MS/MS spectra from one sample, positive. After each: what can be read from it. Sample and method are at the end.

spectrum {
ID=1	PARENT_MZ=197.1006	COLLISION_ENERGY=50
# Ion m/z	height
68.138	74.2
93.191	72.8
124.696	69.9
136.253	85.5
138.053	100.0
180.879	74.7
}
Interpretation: Composition C6H14N4NaO2+; not identified further. This scan alone may not settle the call. Much of the strong signal is not assigned to this ion. tR 13.0 min.

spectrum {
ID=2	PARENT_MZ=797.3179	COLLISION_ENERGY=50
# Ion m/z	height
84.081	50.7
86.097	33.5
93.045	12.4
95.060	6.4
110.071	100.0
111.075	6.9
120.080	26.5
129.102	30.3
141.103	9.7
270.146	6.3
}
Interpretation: Fragments with one fitting formula: 129.102 C6H13N2O+, 120.080 C8H10N+, 110.071 C5H8N3+, 95.060 C5H7N2+, 93.045 C5H5N2+, 86.097 C5H12N+, 84.081 C5H10N+. The spectrum may be mixed. tR 13.0 min.

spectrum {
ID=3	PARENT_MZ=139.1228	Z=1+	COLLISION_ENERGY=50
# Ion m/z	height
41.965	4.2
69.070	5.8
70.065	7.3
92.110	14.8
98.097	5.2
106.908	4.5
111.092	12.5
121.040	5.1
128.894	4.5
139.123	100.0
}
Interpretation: Composition C8H15N2+; not identified further. tR 13.0 min.

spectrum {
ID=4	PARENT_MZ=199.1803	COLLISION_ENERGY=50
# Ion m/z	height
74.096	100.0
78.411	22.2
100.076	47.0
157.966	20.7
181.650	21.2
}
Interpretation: C11H23N2O+; most likely C11H22N2O as [M+H]+. No structure assigned. Likely class: Organic carbonic acids and derivatives. tR 13.0 min.
Structure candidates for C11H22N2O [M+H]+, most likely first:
- 3-cyclohexyl-1,1-diethylurea, CCN(CC)C(=O)NC1CCCCC1: 44%
- not listed: 56%
Assigned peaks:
- 74.096: C4H12N+ (loss of C7H11NO)
- 100.076: C5H10NO+ (loss of C6H13N)

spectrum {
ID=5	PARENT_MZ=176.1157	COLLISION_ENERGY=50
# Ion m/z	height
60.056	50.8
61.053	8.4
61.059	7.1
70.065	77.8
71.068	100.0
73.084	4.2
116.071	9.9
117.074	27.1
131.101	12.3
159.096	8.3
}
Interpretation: Fragments with one fitting formula: 116.071 C5H10NO2+, 70.065 C4H8N+. The spectrum may be mixed. tR 13.1 min.

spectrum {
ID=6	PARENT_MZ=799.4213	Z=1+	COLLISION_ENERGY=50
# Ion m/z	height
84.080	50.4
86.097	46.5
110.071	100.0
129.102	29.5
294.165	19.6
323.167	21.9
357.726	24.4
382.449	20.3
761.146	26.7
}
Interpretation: Fragments with one fitting formula: 129.102 C6H13N2O+, 110.071 C5H8N3+, 86.097 C5H12N+, 84.080 C5H10N+. tR 13.1 min.

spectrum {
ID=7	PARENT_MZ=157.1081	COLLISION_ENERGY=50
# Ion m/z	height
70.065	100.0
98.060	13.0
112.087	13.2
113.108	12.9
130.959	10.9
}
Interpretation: Composition C6H13N4O+; not identified further. tR 13.1 min.
Structure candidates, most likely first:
- Arginine, NC(N)=NCCCC(N)C(=O)O as [M+H-H2O]+: 30%
- 1-carbamimidoylpyrrolidine-2-carboxamide, N=C(N)N1CCCC1C(N)=O as [M+H]+: 4%
- 3-amino-2-oxopiperidine-1-carboximidamide, N=C(N)N1CCCC(N)C1=O as [M+H]+: 3%
- not listed: 63%
Assigned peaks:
- 70.065: C4H8N+ (loss of C2H5N3O)
- 98.060: C5H8NO+ (loss of CH5N3)
- 112.087: C5H10N3+ (loss of CH3NO)

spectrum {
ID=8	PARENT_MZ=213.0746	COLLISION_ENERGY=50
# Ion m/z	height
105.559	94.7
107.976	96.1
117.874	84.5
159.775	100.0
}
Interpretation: Composition C6H14KN4O2+; not identified further. Another ion of the same compound would help confirm this. Much of the strong signal is not assigned to this ion. tR 13.1 min.

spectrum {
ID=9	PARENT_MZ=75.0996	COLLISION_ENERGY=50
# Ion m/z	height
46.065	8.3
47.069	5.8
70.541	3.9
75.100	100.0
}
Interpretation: Composition C4H12N+; not identified further. What was isolated is the M+1 isotope of that ion. tR 13.1 min.

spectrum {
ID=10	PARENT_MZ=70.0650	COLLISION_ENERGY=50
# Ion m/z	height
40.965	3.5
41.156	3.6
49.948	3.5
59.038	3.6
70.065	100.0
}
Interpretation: Ion formula probably C4H8N+. This scan alone may not settle the call. tR 13.1 min.

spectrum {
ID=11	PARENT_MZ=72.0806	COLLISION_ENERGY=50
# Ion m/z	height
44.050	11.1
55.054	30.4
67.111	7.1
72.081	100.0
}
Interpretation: C4H10N+; most likely C4H9N as [M+H]+. No structure assigned. tR 13.1 min.
Structure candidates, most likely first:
- Pyrrolidine, C1CCNC1 as [M+H]+: 22%
- 1-aminobutan-2-ol, CCC(O)CN as [M+H-H2O]+: 3%
- not listed: 75%
Assigned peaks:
- 44.050: C2H6N+ (loss of C2H4)
- 55.054: C4H7+ (loss of NH3)
- 72.081: C4H10N+ precursor

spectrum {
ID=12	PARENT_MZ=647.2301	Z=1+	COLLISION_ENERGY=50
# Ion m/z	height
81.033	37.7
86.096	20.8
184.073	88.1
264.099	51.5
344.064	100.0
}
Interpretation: Fragments with one fitting formula: 86.096 C5H12N+, 81.033 C5H5O+. tR 13.1 min.

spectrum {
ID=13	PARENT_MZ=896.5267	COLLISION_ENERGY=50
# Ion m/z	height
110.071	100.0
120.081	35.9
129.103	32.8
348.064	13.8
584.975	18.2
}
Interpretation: Fragments with one fitting formula: 120.081 C8H10N+, 110.071 C5H8N3+. The spectrum may be mixed. tR 13.1 min.

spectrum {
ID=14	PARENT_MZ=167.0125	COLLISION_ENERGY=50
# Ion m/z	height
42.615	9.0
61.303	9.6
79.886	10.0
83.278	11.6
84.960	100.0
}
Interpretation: Likely inorganic or metal-containing ion. This scan alone may not settle the call. tR 13.1 min.

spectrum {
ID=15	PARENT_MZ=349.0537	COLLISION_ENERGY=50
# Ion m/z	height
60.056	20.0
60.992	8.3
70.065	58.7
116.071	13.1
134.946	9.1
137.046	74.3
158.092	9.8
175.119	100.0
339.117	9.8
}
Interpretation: Composition C10H14N4O8P+; not identified further. Likely class: Purine nucleotides. The spectrum may be mixed. tR 13.1 min.
Assigned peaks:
- 60.992: CHO3+
- 70.065: C4H8N+
- 116.071: C5H10NO2+
- 137.046: C5H5N4O+
- 158.092: C6H12N3O2+ (loss of C4H2NO6P)

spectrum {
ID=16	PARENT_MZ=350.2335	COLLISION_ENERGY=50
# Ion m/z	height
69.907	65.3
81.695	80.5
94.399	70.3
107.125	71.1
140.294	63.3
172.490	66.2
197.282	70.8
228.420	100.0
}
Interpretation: Composition C12H29N8O4+; not identified further. What was isolated is the M+1 isotope of that ion. tR 13.1 min.

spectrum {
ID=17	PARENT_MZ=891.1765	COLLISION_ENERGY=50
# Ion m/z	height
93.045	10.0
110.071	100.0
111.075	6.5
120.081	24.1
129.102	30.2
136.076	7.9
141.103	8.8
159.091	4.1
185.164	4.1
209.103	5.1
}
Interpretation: Fragments with one fitting formula: 136.076 C8H10NO+, 129.102 C6H13N2O+, 120.081 C8H10N+, 110.071 C5H8N3+, 93.045 C5H5N2+. tR 13.1 min.

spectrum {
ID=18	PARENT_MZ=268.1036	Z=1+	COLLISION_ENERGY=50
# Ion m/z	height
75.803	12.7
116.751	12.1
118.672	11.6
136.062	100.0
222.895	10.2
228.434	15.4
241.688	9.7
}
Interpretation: Composition C10H14N5O4+; not identified further. This scan alone may not settle the call. tR 13.1 min.
Structure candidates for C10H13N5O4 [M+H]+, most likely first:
- 2-(hydroxymethyl)-5-(2-imino-1H-purin-9-yl)oxolane-3,4-diol, N=c1nc2c(c[nH]1)ncn2C1OC(CO)C(O)C1O: 14%
- Adenosine, Nc1ncnc2c1ncn2C1OC(CO)C(O)C1O: 5%
- 2-(6-aminopurin-9-yl)oxane-3,4,5-triol, Nc1ncnc2c1ncn2C1OCC(O)C(O)C1O: 4%
- not listed: 77%
Assigned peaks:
- 136.062: C5H6N5+ (loss of C5H8O4)

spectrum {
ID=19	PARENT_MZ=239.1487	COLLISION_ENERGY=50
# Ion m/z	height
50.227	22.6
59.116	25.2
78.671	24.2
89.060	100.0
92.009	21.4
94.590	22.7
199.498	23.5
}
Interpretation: Composition C10H23O6+; not identified further. This scan alone may not settle the call. tR 13.1 min.

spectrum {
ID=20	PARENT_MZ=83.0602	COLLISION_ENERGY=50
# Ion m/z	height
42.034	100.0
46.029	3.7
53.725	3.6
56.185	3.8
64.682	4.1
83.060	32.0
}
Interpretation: Composition C4H7N2+; not identified further. This scan alone may not settle the call. tR 13.1 min.
Assigned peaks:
- 42.034: C2H4N+ (loss of C2H3N)
- 83.060: C4H7N2+ precursor

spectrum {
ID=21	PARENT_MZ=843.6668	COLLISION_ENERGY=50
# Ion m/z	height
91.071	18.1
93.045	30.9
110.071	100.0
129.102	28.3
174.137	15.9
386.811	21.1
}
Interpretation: Fragments with one fitting formula: 129.102 C6H13N2O+, 110.071 C5H8N3+, 93.045 C5H5N2+. The spectrum may be mixed. tR 13.1 min.

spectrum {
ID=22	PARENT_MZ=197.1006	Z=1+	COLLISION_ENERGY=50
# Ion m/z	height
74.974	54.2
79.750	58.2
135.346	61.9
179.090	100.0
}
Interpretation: Composition C6H14N4NaO2+; not identified further. This scan alone may not settle the call. Much of the strong signal is not assigned to this ion. tR 13.1 min.

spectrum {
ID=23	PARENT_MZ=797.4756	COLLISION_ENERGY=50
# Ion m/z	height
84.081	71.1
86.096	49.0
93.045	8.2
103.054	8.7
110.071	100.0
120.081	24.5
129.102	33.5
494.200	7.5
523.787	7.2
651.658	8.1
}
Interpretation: Fragments with one fitting formula: 129.102 C6H13N2O+, 120.081 C8H10N+, 110.071 C5H8N3+, 103.054 C8H7+, 93.045 C5H5N2+, 86.096 C5H12N+, 84.081 C5H10N+. The spectrum may be mixed. tR 13.1 min.

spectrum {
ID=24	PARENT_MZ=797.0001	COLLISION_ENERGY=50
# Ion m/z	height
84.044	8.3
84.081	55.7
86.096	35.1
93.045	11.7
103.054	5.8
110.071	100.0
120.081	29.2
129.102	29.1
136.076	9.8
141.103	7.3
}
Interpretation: Fragments with one fitting formula: 136.076 C8H10NO+, 129.102 C6H13N2O+, 120.081 C8H10N+, 110.071 C5H8N3+, 103.054 C8H7+, 93.045 C5H5N2+, 86.096 C5H12N+, 84.081 C5H10N+, 84.044 C4H6NO+. The spectrum may be mixed. tR 13.1 min.

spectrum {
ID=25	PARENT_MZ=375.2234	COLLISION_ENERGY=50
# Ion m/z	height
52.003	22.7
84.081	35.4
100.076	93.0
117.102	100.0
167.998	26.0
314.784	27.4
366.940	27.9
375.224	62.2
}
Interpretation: Candidate ion formulas, none certain: C16H31N4O6+, score 0.11. Fragments with one fitting formula: 117.102 C5H13N2O+, 100.076 C5H10NO+, 84.081 C5H10N+. tR 13.1 min.

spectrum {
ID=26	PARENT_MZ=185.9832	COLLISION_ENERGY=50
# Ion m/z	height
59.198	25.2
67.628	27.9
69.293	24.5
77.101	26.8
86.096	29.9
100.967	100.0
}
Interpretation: Likely inorganic or metal-containing ion. This scan alone may not settle the call. tR 13.1 min.

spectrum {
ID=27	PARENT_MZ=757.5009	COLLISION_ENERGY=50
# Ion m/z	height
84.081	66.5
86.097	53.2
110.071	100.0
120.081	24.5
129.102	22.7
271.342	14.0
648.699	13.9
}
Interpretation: Fragments with one fitting formula: 129.102 C6H13N2O+, 120.081 C8H10N+, 110.071 C5H8N3+, 86.097 C5H12N+, 84.081 C5H10N+. The spectrum may be mixed. tR 13.1 min.

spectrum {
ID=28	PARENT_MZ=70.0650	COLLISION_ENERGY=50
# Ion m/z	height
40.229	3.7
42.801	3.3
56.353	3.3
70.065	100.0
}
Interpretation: Ion formula probably C4H8N+. This scan alone may not settle the call. tR 13.1 min.

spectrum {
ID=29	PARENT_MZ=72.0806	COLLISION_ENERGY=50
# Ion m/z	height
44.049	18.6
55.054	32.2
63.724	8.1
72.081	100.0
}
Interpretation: C4H10N+; most likely C4H9N as [M+H]+. No structure assigned. tR 13.1 min.
Structure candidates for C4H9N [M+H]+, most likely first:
- Pyrrolidine, C1CCNC1: 18%
- butan-1-imine, CCCC=N: 3%
- not listed: 79%
Assigned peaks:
- 44.049: C2H6N+ (loss of C2H4)
- 55.054: C4H7+ (loss of NH3)
- 72.081: C4H10N+ precursor

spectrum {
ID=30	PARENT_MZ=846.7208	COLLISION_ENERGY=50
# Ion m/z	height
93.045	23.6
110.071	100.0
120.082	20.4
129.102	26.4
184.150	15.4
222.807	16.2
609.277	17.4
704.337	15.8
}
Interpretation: Fragments with one fitting formula: 129.102 C6H13N2O+, 110.071 C5H8N3+, 93.045 C5H5N2+. The spectrum may be mixed. tR 13.2 min.

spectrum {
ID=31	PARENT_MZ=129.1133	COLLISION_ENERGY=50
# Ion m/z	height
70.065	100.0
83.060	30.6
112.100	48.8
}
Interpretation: C5H13N4+; most likely C5H12N4 as [M+H]+. No structure assigned. tR 13.2 min.
Structure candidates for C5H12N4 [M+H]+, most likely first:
- N=CCCCNC(=N)N (in silico): 14%
- N=C(N)NCCN1CC1 (in silico): 3%
- not listed: 83%
Assigned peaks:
- 70.065: C4H8N+ (loss of CH5N3)
- 83.060: C4H7N2+ (loss of CH6N2)

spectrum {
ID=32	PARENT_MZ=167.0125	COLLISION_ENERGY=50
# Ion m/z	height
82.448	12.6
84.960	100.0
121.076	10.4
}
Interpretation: Likely inorganic or metal-containing ion. This scan alone may not settle the call. tR 13.2 min.

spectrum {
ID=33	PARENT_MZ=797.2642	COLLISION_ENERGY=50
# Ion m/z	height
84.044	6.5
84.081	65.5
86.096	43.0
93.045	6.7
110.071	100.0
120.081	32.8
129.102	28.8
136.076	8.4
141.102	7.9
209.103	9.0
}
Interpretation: Fragments with one fitting formula: 141.102 C7H13N2O+, 136.076 C8H10NO+, 129.102 C6H13N2O+, 120.081 C8H10N+, 110.071 C5H8N3+, 93.045 C5H5N2+, 86.096 C5H12N+, 84.081 C5H10N+, 84.044 C4H6NO+. The spectrum may be mixed. tR 13.2 min.

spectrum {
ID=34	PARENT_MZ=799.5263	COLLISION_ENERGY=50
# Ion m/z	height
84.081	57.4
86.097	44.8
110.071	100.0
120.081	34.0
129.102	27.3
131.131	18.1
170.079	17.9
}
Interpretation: Fragments with one fitting formula: 129.102 C6H13N2O+, 120.081 C8H10N+, 110.071 C5H8N3+, 86.097 C5H12N+, 84.081 C5H10N+. The spectrum may be mixed. tR 13.2 min.

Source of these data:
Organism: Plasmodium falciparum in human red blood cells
Instrument: Thermo Orbitrap Exploris 240
Health: infected
Dose: 41 µM
Strain: PfD7-GFP
Material: red blood cells
Time: 12 h
Run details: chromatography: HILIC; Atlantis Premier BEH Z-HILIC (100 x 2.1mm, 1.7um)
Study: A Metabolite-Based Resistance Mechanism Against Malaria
